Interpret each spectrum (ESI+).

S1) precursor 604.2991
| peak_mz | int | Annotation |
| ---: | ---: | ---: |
| 84.045 | 120 | C4H6NO+ |
| 84.081 | 71 | C5H10N+ |
| 86.097 | 1000 | C5H12N+ |
| 87.100 | 77 |  |
| 102.055 | 119 | C4H8NO2+ |
| 104.053 | 58 |  |
| 110.072 | 135 | C5H8N3+ |
| 116.071 | 395 | C5H10NO2+ |
| 120.081 | 135 | C8H10N+ |
| 136.076 | 226 | C8H10NO+ |
| 143.118 | 217 | C7H15N2O+ |
| 157.134 | 68 | C8H17N2O+ |
| 169.133 | 188 | C9H17N2O+ |
| 171.113 | 129 | C8H15N2O2+ |
| 172.117 | 60 |  |
| 183.151 | 64 |  |
| 185.165 | 71 | C10H21N2O+ |
| 187.108 | 71 | C8H15N2O3+ |
| 187.144 | 75 | C9H19N2O2+ |
| 197.129 | 187 | C10H17N2O2+ |
| 201.123 | 116 | C9H17N2O3+ |
| 213.124 | 102 | C10H17N2O3+ |
| 215.139 | 133 | C10H19N2O3+ |
| 217.081 | 58 | C8H13N2O5+ |
| 227.103 | 139 | C10H15N2O4+ |
| 229.118 | 87 | C10H17N2O4+ |
| 231.098 | 69 | C9H15N2O5+ |
| 233.129 | 114 | C13H17N2O2+ |
| 243.135 | 106 | C11H19N2O4+ |
| 245.077 | 61 | C9H13N2O6+ |
| 261.124 | 144 | C14H17N2O3+ |
| 263.140 | 68 | C14H19N2O3+ |
| 326.172 | 98 | C15H24N3O5+ |
| 360.193 | 82 | C19H26N3O4+ |
| 489.233 | 184 | C24H33N4O7+ |
| 604.305 | 153 | precursor |
[M+H]+ of C29H41N5O9; a weak lead is beta-casochemotide-1, CC(C)C(NC(=O)C1CCCN1C(=O)C(N)Cc1ccc(O)cc1)C(=O)NC(CCC(=O)O)C(=O)N1CCCC1C(=O)O or something close to it. Class: Polypeptides. This scan alone may not settle the call. tR 2.1 min.
Candidates for C29H41N5O9 [M+H]+, with the chance of each: beta-casochemotide-1, CC(C)C(NC(=O)C1CCCN1C(=O)C(N)Cc1ccc(O)cc1)C(=O)NC(CCC(=O)O)C(=O)N1CCCC1C(=O)O: 68%; something else: 32%

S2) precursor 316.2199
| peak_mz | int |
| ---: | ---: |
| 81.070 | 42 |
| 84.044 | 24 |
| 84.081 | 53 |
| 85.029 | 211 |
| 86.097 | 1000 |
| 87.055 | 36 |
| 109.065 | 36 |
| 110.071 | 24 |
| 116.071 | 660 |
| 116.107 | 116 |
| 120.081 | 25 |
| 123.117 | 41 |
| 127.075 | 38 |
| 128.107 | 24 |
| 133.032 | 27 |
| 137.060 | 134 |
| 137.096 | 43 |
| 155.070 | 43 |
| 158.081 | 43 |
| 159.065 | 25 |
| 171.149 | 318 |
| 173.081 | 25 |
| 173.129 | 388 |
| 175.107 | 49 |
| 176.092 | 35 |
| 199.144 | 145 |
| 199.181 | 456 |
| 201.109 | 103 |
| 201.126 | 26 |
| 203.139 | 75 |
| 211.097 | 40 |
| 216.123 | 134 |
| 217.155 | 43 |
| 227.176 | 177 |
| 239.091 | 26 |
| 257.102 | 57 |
By mass alone: 116.107 C6H14NO+, 116.071 C5H10NO2+, 86.097 C5H12N+, 85.029 C4H5O2+, 84.081 C5H10N+. tR 2.1 min.

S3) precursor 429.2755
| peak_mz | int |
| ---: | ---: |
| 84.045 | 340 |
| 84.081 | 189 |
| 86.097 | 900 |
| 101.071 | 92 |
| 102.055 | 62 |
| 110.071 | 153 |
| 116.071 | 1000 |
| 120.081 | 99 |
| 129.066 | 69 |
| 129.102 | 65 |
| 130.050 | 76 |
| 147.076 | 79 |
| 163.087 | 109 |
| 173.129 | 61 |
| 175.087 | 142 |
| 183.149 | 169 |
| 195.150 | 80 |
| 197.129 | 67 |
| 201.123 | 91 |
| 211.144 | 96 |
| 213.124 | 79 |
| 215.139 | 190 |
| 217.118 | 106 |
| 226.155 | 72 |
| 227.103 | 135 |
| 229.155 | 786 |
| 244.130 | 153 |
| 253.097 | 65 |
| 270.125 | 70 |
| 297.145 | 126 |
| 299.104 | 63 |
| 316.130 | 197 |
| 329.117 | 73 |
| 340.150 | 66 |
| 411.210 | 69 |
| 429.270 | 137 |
Ranked ion formulas (unconfirmed): C25H37N2O4+, score 0.53. If right, neutral C25H36N2O4, [M+H]+. Under C25H37N2O4+: peaks explained: 229.155 C11H21N2O3+, 227.103 C10H15N2O4+, 217.118 C9H17N2O4+, 215.139 C10H19N2O3+, 213.124 C10H17N2O3+, 211.144 C11H19N2O2+, 201.123 C9H17N2O3+, 197.129 C10H17N2O2+, 195.150 C11H19N2O+, 183.149 C10H19N2O+, 175.087 C10H11N2O+, 173.129 C8H17N2O2+, 163.087 C9H11N2O+, 147.076 C5H11N2O3+, 130.050 C5H8NO3+, 129.102 C6H13N2O+, 129.066 C5H9N2O2+, 120.081 C8H10N+, 116.071 C5H10NO2+, 102.055 C4H8NO2+, 101.071 C4H9N2O+, 86.097 C5H12N+, 84.081 C5H10N+, 84.045 C4H6NO+. tR 2.1 min.

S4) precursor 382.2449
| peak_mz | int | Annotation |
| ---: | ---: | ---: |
| 83.061 | 24 |  |
| 84.045 | 17 |  |
| 84.081 | 19 |  |
| 86.097 | 151 | C5H12N+ |
| 93.045 | 24 |  |
| 110.071 | 1000 | C5H8N3+ |
| 116.071 | 31 |  |
| 120.081 | 76 | C8H10N+ |
| 126.055 | 21 |  |
| 129.066 | 22 |  |
| 133.032 | 16 |  |
| 136.076 | 56 | C8H10NO+ |
| 138.066 | 72 | C6H8N3O+ |
| 154.050 | 18 |  |
| 156.077 | 39 |  |
| 166.061 | 148 | C7H8N3O2+ |
| 166.086 | 43 | C9H12NO2+ |
| 171.077 | 51 | C7H11N2O3+ |
| 173.128 | 16 |  |
| 178.134 | 207 | C10H16N3+ |
| 189.087 | 86 | C7H13N2O4+ |
| 190.134 | 13 |  |
| 192.102 | 31 |  |
| 206.129 | 33 |  |
| 217.082 | 74 |  |
| 223.156 | 506 | C11H19N4O+ |
| 234.124 | 111 | C12H16N3O2+ |
| 237.124 | 38 |  |
| 245.186 | 30 |  |
| 251.150 | 655 | C12H19N4O2+ |
| 265.119 | 19 |  |
| 269.161 | 172 | C12H21N4O3+ |
| 346.225 | 42 | C18H28N5O2+ loss of 2 H2O |
| 350.094 | 15 |  |
| 364.236 | 23 |  |
| 382.246 | 201 | precursor |
[M+H]+ of C18H31N5O4; a weak lead is CCC(C)C(N)C(=O)NC(Cc1cnc[nH]1)C(=O)NC(CC(C)C)C(=O)O or something close to it. Class: Polypeptides. tR 2.1 min.
Candidates for C18H31N5O4 [M+H]+, with the chance of each: CC(C)CC(N)C(=O)NC(Cc1cnc[nH]1)C(=O)NC(CC(C)C)C(=O)O: 15%; CCC(C)C(NC(=O)C(Cc1cnc[nH]1)NC(=O)C(N)CC(C)C)C(=O)O: 9%; CCC(C)C(N)C(=O)NC(Cc1cnc[nH]1)C(=O)NC(CC(C)C)C(=O)O: 5%; CCC(C)C(N)C(=O)NC(Cc1cnc[nH]1)C(=O)NC(C(=O)O)C(C)CC: 4%; something else: 67%

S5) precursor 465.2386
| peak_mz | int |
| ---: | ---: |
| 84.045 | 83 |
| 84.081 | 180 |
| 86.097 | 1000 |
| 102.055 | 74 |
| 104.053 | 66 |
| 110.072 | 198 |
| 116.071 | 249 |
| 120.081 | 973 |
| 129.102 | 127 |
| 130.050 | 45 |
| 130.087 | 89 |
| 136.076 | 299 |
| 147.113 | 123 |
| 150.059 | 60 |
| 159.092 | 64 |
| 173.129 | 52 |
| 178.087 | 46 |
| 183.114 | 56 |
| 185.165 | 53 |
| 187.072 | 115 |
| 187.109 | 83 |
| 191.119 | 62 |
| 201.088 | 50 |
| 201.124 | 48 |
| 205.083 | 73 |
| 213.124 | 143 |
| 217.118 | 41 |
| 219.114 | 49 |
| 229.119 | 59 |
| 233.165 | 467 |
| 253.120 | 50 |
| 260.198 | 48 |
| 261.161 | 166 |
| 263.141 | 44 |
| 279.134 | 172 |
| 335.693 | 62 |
Ranked ion formulas (unconfirmed): C27H33N2O5+, score 0.63. If right, neutral C27H32N2O5, [M+H]+. Under C27H33N2O5+: assigned ions: 279.134 C14H19N2O4+, 261.161 C15H21N2O2+, 233.165 C14H21N2O+, 229.119 C10H17N2O4+, 219.114 C12H15N2O2+, 217.118 C9H17N2O4+, 213.124 C10H17N2O3+, 205.083 C7H13N2O5+, 201.124 C9H17N2O3+, 201.088 C8H13N2O4+, 191.119 C11H15N2O+, 187.109 C8H15N2O3+, 187.072 C7H11N2O4+, 185.165 C10H21N2O+, 183.114 C9H15N2O2+, 178.087 C10H12NO2+, 173.129 C8H17N2O2+, 159.092 C10H11N2+, 147.113 C6H15N2O2+, 136.076 C8H10NO+, 130.087 C6H12NO2+, 130.050 C5H8NO3+, 129.102 C6H13N2O+, 120.081 C8H10N+, 116.071 C5H10NO2+, 102.055 C4H8NO2+, 86.097 C5H12N+, 84.081 C5H10N+, 84.045 C4H6NO+. tR 2.1 min.

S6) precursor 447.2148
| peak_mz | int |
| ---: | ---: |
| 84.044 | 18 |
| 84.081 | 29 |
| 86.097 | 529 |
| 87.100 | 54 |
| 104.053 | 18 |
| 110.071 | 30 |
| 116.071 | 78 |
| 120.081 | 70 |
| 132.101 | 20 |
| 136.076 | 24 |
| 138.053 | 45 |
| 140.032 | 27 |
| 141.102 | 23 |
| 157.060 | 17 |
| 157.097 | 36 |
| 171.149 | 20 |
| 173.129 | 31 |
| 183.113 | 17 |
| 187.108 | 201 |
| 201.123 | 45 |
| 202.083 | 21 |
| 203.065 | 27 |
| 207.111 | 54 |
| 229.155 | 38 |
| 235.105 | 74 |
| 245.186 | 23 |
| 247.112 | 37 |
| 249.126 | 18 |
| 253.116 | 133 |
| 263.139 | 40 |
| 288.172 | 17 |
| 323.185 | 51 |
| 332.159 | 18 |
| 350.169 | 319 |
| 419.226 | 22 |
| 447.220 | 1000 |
By mass alone: 173.129 C8H17N2O2+, 120.081 C8H10N+, 116.071 C5H10NO2+, 110.071 C5H8N3+, 86.097 C5H12N+, 84.081 C5H10N+. tR 2.1 min.

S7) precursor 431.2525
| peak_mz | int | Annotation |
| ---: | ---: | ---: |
| 84.045 | 47 | C4H6NO+ |
| 84.081 | 102 | C5H10N+ |
| 86.097 | 1000 | C5H12N+ |
| 102.055 | 65 | C4H8NO2+ |
| 110.071 | 69 | C5H8N3+ |
| 116.071 | 105 | C5H10NO2+ |
| 118.086 | 34 |  |
| 128.107 | 34 |  |
| 129.102 | 126 | C6H13N2O+ |
| 130.086 | 39 |  |
| 148.060 | 33 |  |
| 157.134 | 50 | C8H17N2O+ |
| 171.149 | 124 | C9H19N2O+ |
| 185.092 | 36 |  |
| 185.129 | 65 | C9H17N2O2+ |
| 185.165 | 134 | C10H21N2O+ |
| 187.108 | 69 | C8H15N2O3+ |
| 189.123 | 78 | C8H17N2O3+ |
| 199.145 | 88 | C10H19N2O2+ |
| 199.181 | 121 | C11H23N2O+ |
| 201.087 | 32 |  |
| 201.123 | 95 | C9H17N2O3+ |
| 203.139 | 62 | C9H19N2O3+ |
| 213.160 | 100 | C11H21N2O2+ |
| 215.139 | 173 | C10H19N2O3+ |
| 219.135 | 65 | C9H19N2O4+ |
| 227.175 | 70 | C12H23N2O2+ |
| 229.119 | 110 | C10H17N2O4+ |
| 229.155 | 116 | C11H21N2O3+ |
| 233.150 | 63 | C10H21N2O4+ |
| 243.134 | 137 | C11H19N2O4+ |
| 244.166 | 37 |  |
| 247.129 | 38 |  |
| 259.128 | 50 | C11H19N2O5+ |
| 276.156 | 96 | C11H22N3O5+ |
| 431.250 | 107 | precursor |
C19H35N4O7+; most likely C19H34N4O7 as [M+H]+. No structure assigned. tR 2.1 min.

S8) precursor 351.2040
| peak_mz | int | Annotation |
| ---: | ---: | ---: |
| 81.045 | 31 |  |
| 84.081 | 23 |  |
| 86.097 | 83 | C5H12N+ |
| 95.060 | 24 |  |
| 110.071 | 43 | C5H8N3+ |
| 116.071 | 77 | C5H10NO2+ |
| 120.081 | 16 |  |
| 123.055 | 1000 | C6H7N2O+ |
| 133.032 | 39 |  |
| 143.118 | 16 |  |
| 156.077 | 18 |  |
| 157.097 | 19 |  |
| 173.128 | 12 |  |
| 174.132 | 13 |  |
| 208.145 | 66 | C11H18N3O+ |
| 220.108 | 12 |  |
| 221.096 | 51 |  |
| 229.155 | 187 | C11H21N2O3+ |
| 236.140 | 231 | C12H18N3O2+ |
| 238.119 | 18 |  |
| 264.143 | 15 |  |
| 333.147 | 25 |  |
| 351.203 | 109 | precursor |
C17H27N4O4+; most likely C17H26N4O4 as [M+H]+. No structure assigned. Class: Carboxylic acids and derivatives. tR 2.1 min.

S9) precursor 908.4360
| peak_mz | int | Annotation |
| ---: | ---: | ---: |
| 83.114 | 46 |  |
| 84.044 | 140 | C4H6NO+ |
| 86.097 | 141 | C5H12N+ |
| 101.071 | 189 | C4H9N2O+ |
| 102.055 | 82 | C4H8NO2+ |
| 110.071 | 55 | C5H8N3+ |
| 116.071 | 123 | C5H10NO2+ |
| 129.101 | 51 |  |
| 136.076 | 365 | C8H10NO+ |
| 141.102 | 63 | C7H13N2O+ |
| 141.861 | 55 |  |
| 181.061 | 256 | C8H9N2O3+ |
| 181.097 | 82 | C9H13N2O2+ |
| 183.113 | 160 | C9H15N2O2+ |
| 197.129 | 80 | C10H17N2O2+ |
| 215.140 | 79 | C10H19N2O3+ |
| 228.135 | 650 | C10H18N3O3+ |
| 229.119 | 349 | C10H17N2O4+ |
| 233.129 | 658 | C13H17N2O2+ |
| 246.146 | 299 |  |
| 250.082 | 175 | C11H12N3O4+ |
| 261.124 | 384 | C14H17N2O3+ |
| 268.094 | 83 |  |
| 278.149 | 67 |  |
| 279.130 | 67 | C9H19N4O6+ |
| 286.104 | 181 |  |
| 292.129 | 117 | C14H18N3O4+ |
| 304.115 | 61 |  |
| 389.183 | 374 |  |
| 409.214 | 68 |  |
| 488.254 | 72 |  |
| 506.262 | 1000 |  |
Tentative composition C40H62N9O15+. tR 2.1 min.

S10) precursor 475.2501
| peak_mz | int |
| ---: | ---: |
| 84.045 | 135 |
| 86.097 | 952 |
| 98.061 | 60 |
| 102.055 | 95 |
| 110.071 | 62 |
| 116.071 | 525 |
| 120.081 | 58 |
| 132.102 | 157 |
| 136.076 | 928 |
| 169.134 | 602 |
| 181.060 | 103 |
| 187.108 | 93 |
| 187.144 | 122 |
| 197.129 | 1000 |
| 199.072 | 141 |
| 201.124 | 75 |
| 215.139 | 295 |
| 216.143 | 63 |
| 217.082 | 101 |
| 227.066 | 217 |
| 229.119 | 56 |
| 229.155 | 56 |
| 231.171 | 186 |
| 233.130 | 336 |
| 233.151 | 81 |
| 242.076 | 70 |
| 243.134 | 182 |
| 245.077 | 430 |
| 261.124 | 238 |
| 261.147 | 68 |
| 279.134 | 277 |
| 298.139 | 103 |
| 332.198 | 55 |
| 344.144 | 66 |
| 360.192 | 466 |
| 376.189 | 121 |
By mass alone: 169.134 C9H17N2O+, 136.076 C8H10NO+, 132.102 C6H14NO2+, 120.081 C8H10N+, 116.071 C5H10NO2+, 110.071 C5H8N3+, 102.055 C4H8NO2+, 98.061 C5H8NO+, 86.097 C5H12N+, 84.045 C4H6NO+. tR 2.1 min.

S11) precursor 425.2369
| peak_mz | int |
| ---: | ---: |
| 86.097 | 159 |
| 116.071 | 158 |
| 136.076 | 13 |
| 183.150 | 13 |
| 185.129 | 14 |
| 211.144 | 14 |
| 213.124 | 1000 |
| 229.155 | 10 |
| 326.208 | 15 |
Possibly a dimer of the ion at 213.124. By mass alone: 116.071 C5H10NO2+, 86.097 C5H12N+. tR 2.1 min.

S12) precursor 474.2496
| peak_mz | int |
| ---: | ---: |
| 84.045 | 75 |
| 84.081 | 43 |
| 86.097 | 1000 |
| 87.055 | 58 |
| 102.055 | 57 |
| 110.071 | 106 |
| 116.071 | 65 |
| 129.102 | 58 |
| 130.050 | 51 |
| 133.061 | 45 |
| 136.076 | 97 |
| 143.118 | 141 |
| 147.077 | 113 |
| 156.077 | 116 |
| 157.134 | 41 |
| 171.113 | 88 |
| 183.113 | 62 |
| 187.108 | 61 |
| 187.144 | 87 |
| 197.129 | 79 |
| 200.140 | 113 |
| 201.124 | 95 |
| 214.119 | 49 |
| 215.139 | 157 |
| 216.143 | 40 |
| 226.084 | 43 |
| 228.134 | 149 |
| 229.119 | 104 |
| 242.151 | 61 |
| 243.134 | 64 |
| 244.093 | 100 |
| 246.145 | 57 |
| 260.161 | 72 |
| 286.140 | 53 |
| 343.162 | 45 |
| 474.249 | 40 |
By mass alone: 171.113 C8H15N2O2+, 156.077 C6H10N3O2+, 147.077 C5H11N2O3+, 143.118 C7H15N2O+, 136.076 C8H10NO+, 130.050 C5H8NO3+, 129.102 C6H13N2O+, 116.071 C5H10NO2+, 110.071 C5H8N3+, 102.055 C4H8NO2+, 87.055 C3H7N2O+, 86.097 C5H12N+, 84.045 C4H6NO+. tR 2.1 min.

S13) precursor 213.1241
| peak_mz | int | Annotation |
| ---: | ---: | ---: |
| 79.054 | 34 | C6H7+ |
| 81.070 | 46 | C6H9+ |
| 85.065 | 42 | C5H9O+ |
| 86.097 | 410 | C5H12N+ |
| 88.076 | 62 | C4H10NO+ |
| 93.070 | 67 | C7H9+ |
| 97.040 | 26 | C4H5N2O+ |
| 97.065 | 44 | C6H9O+ |
| 105.070 | 37 | C8H9+ |
| 107.086 | 69 | C8H11+ |
| 111.044 | 33 | C6H7O2+ |
| 111.081 | 34 | C7H11O+ |
| 116.071 | 593 | C5H10NO2+ loss of C5H7NO |
| 117.070 | 29 | C9H9+ loss of CH8N2O3 |
| 119.086 | 30 | C9H11+ loss of CH6N2O3 |
| 121.064 | 29 | C8H9O+ loss of C2H8N2O2 |
| 121.101 | 51 | C9H13+ loss of CH4N2O3 |
| 131.085 | 49 |  |
| 135.081 | 64 | C9H11O+ loss of CH6N2O2 |
| 149.060 | 25 | C9H9O2+ loss of CH8N2O |
| 149.097 | 93 |  |
| 152.107 | 26 | C9H14NO+ loss of CH3NO2 |
| 153.091 | 60 | C9H13O2+ loss of CH4N2O |
| 153.103 | 43 | C8H13N2O+ loss of C2H4O2 |
| 159.117 | 25 |  |
| 167.106 | 32 |  |
| 167.118 | 92 | C9H15N2O+ loss of CH2O2 |
| 167.154 | 39 |  |
| 169.123 | 50 |  |
| 170.118 | 30 | C9H16NO2+ loss of HNCO |
| 177.091 | 96 |  |
| 177.129 | 25 |  |
| 185.165 | 84 |  |
| 195.102 | 71 |  |
| 195.138 | 55 |  |
| 213.124 | 1000 | precursor |
[M+H]+ of C10H16N2O3; a weak lead is Pro-Pro, O=C(O)C1CCCN1C(=O)C1CCCN1 or something close to it. Class: Carboxylic acids and derivatives. tR 2.1 min.
Candidates for C10H16N2O3 [M+H]+, with the chance of each: Pro-Pro, O=C(O)C1CCCN1C(=O)C1CCCN1: 53%; something else: 47%

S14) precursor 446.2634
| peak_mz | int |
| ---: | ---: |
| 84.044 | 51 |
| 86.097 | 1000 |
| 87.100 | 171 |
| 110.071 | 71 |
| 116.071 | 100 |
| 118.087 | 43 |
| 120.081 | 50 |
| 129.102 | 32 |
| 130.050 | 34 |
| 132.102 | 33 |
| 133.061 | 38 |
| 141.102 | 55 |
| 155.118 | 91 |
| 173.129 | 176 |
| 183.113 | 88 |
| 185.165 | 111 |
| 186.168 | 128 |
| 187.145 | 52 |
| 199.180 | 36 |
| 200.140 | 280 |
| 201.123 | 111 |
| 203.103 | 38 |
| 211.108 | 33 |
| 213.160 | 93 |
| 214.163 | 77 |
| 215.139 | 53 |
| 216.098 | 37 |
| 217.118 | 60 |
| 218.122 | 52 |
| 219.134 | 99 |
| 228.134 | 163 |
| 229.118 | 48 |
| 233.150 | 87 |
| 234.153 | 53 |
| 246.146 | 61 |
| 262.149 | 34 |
Ranked ion formulas (unconfirmed): C22H37N3NaO5+, score 0.19. By mass alone: 173.129 C8H17N2O2+, 155.118 C8H15N2O+, 120.081 C8H10N+, 116.071 C5H10NO2+, 110.071 C5H8N3+, 86.097 C5H12N+, 84.044 C4H6NO+. tR 2.1 min.

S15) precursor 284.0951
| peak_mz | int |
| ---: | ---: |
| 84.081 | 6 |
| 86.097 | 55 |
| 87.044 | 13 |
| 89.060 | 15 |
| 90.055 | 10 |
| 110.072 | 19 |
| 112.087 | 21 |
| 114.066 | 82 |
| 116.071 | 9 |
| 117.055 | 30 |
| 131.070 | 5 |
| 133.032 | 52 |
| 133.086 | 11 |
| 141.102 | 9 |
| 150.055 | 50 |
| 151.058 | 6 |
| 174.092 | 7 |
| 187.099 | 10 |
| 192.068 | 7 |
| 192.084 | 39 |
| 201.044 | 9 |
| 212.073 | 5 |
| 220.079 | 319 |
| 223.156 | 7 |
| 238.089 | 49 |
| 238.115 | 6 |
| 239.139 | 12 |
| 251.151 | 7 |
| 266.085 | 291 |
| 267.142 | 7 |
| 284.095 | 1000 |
Ranked ion formulas (unconfirmed): C13H18NO4S+, score 0.87. If right, neutral C13H17NO4S, [M+H]+. Under C13H18NO4S+: peaks explained: 266.085 C13H16NO3S+, 238.089 C12H16NO2S+, 220.079 C12H14NOS+, 192.084 C11H14NS+, 150.055 C8H8NO2+, 133.032 C5H9O2S+, 117.055 C5H9O3+, 89.060 C4H9O2+, 87.044 C4H7O2+, 86.097 C5H12N+. Neutral losses: H2O to 266.085, CH2O2 to 238.089, CH2O2 + H2O to 220.079. tR 2.1 min.

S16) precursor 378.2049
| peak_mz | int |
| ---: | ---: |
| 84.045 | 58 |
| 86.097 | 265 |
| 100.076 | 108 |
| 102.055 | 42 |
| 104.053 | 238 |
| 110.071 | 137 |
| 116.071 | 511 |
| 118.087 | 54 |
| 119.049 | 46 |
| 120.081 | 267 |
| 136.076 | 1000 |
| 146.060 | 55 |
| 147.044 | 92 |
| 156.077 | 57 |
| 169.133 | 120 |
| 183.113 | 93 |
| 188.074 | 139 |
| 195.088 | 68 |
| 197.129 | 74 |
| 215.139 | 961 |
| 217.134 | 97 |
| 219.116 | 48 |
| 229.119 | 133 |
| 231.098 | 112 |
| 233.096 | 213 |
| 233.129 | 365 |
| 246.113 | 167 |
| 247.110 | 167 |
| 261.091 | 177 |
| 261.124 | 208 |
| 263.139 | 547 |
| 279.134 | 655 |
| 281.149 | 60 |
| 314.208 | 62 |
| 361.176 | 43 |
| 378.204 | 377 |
Ranked ion formulas (unconfirmed): C16H32N3O5S+, score 0.11. By mass alone: 156.077 C6H10N3O2+, 136.076 C8H10NO+, 120.081 C8H10N+, 118.087 C5H12NO2+, 116.071 C5H10NO2+, 110.071 C5H8N3+, 100.076 C5H10NO+, 86.097 C5H12N+, 84.045 C4H6NO+. tR 2.1 min.

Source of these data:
Source: Mus musculus
Instrument: Q Exactive
Study design: Fecal metabolomics of mice in four groups combining bile salt hydrolase status (BSH+ or BSH-) with air or intermittent hypoxia exposure. The study asks how hypoxia and bile salt hydrolase activity change the fecal bile acid and metabolite profile.
Sample metadata: material: feces
Title: IHCair BSH mouse fecal QE
Keywords: mouse, fecal, hypoxia, bile salt hydrolase, bile
